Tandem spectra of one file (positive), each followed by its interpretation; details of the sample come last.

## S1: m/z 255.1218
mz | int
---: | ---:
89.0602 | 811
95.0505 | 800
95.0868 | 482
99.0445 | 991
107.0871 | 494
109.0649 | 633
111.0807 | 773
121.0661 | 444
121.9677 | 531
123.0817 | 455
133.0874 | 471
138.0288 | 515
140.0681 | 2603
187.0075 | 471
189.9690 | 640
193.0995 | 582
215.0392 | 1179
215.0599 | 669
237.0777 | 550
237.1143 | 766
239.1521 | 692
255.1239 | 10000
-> Ion formula probably C13H19O5+. This ion alone may not settle the call. RT 0.9 min.

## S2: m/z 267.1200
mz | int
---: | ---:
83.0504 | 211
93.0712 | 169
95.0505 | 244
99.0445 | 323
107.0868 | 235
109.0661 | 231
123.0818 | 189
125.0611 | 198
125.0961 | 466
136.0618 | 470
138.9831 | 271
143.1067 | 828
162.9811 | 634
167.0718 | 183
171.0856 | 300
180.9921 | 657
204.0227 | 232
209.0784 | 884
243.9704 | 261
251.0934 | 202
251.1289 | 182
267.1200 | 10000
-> Likely formula C12H20O5 ([M+Na]+, ion C12H20NaO5+). RT 0.9 min.

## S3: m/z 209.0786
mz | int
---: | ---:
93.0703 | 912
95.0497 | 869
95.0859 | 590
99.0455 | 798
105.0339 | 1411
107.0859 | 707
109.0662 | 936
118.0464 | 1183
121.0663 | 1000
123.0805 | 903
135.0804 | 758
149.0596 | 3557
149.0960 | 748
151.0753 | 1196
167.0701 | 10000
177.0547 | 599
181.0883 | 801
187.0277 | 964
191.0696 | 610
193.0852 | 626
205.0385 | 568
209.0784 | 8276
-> Ion formula probably C9H14NaO4+. A better scan would help confirm this. Estimated probability 0.72. RT 0.9 min.
Peaks:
  209.0784: C9H14NaO4+ precursor
  167.0701: C9H11O3+ (H3NaO lost)
  151.0753: C9H11O2+ (H3NaO2 lost)
  149.0596: C9H9O2+ (H5NaO2 lost)
  107.0859: C8H11+
  105.0339: C7H5O+
  95.0859: C7H11+
  95.0497: C6H7O+
  93.0703: C7H9+

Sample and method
Listed for the study as a whole: Homo sapiens, environmental samples
Mass spectrometer: Orbitrap (Q-Exactive)
Study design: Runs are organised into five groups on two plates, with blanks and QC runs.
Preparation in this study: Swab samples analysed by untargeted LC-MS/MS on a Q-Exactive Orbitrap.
Material: swab
